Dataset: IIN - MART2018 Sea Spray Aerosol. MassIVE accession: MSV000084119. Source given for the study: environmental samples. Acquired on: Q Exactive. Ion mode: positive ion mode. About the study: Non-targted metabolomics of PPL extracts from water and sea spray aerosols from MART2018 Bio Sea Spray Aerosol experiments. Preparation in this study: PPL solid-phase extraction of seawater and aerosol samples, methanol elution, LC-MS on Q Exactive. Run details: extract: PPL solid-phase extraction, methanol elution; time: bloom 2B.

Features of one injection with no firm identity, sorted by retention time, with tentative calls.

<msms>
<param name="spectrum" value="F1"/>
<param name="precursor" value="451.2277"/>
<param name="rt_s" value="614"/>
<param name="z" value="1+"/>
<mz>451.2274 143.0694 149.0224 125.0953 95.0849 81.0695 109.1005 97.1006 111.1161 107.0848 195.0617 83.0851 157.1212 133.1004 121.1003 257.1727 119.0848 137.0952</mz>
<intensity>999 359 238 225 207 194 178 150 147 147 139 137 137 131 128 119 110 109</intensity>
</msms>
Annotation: Ion formula probably C22H36NaO8+. Another ion of the same compound would help confirm this. Estimated probability 0.67.

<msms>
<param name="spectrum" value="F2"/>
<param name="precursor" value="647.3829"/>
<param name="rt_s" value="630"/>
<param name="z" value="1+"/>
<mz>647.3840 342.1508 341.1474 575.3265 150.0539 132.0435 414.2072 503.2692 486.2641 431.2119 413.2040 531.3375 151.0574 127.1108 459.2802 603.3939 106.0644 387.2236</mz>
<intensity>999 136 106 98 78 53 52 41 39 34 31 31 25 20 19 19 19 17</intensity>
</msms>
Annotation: Mass differences fit CO2 to 603.3939. Fragments with one fitting formula: 127.1108 C8H15O+, 106.0644 C7H8N+.

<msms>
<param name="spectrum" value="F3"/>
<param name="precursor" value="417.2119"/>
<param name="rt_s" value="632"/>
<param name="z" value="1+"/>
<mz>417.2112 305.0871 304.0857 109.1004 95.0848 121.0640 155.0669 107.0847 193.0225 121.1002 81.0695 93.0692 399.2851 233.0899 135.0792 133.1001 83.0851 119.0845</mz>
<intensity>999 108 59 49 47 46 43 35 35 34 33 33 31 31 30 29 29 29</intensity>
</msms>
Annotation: Fragments with one fitting formula: 135.0792 C9H11O+, 121.1002 C9H13+, 121.0640 C8H9O+, 109.1004 C8H13+, 107.0847 C8H11+, 95.0848 C7H11+, 93.0692 C7H9+, 81.0695 C6H9+.

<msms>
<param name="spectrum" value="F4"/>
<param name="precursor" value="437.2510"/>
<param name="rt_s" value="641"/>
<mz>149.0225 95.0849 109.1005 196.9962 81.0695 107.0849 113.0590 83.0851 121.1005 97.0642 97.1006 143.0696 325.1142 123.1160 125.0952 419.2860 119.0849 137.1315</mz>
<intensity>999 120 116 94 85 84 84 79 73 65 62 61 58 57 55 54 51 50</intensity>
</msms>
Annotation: Ion formula probably C24H37O7+. Another ion of the same compound would help confirm this. Estimated probability 0.70.

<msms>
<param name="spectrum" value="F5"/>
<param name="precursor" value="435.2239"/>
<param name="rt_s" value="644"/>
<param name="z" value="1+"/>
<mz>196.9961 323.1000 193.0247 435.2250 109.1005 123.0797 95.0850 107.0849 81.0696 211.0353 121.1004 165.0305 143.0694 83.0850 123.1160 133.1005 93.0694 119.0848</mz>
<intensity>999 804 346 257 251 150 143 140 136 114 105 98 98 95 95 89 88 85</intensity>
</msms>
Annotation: Fragments with one fitting formula: 143.0694 C7H11O3+, 123.0797 C8H11O+, 121.1004 C9H13+, 109.1005 C8H13+, 107.0849 C8H11+, 95.0850 C7H11+, 83.0850 C6H11+, 81.0696 C6H9+. Candidate ion formulas, none certain: C19H41KO6P+, score 0.15.

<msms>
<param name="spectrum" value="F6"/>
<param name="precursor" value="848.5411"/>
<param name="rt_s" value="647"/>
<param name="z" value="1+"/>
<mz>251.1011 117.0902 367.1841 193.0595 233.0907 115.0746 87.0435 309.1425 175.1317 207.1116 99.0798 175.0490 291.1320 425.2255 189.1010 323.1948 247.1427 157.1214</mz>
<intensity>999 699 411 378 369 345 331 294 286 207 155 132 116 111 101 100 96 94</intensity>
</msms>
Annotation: Fragments with one fitting formula: 157.1214 C9H17O2+, 117.0902 C6H13O2+, 115.0746 C6H11O2+, 99.0798 C6H11O+, 87.0435 C4H7O2+.

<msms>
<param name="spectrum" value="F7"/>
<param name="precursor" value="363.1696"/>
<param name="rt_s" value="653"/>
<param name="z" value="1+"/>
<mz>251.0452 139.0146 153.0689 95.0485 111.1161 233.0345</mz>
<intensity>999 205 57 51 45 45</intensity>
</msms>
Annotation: Peaks explained: 251.0452 C12H12O4P+, 153.0689 C12H9+, 139.0146 C3H8O4P+. Likely 2-Ethylhexyl diphenyl phosphate, CCCCC(CC)COP(=O)(Oc1ccccc1)Oc1ccccc1 (C20H27O4P, [M+H]+). Estimated probability 0.77.
Possible structures for C20H27O4P [M+H]+ (probability): 2-Ethylhexyl diphenyl phosphate, CCCCC(CC)COP(=O)(Oc1ccccc1)Oc1ccccc1, p=77%; octyl diphenyl phosphate, CCCCCCCCOP(=O)(Oc1ccccc1)Oc1ccccc1, p=6%; 6-methylheptyl diphenyl phosphate, CC(C)CCCCCOP(=O)(Oc1ccccc1)Oc1ccccc1, p=5%; octan-2-yl diphenyl phosphate, CCCCCCC(C)OP(=O)(Oc1ccccc1)Oc1ccccc1, p=3%; something else, p=9%

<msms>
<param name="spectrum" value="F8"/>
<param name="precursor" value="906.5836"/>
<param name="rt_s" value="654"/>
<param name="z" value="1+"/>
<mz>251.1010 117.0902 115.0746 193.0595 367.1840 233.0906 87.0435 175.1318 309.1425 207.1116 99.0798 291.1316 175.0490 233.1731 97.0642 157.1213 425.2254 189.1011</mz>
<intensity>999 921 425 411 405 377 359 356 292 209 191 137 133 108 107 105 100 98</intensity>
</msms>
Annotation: Fragments with one fitting formula: 157.1213 C9H17O2+, 117.0902 C6H13O2+, 115.0746 C6H11O2+, 99.0798 C6H11O+, 97.0642 C6H9O+, 87.0435 C4H7O2+.
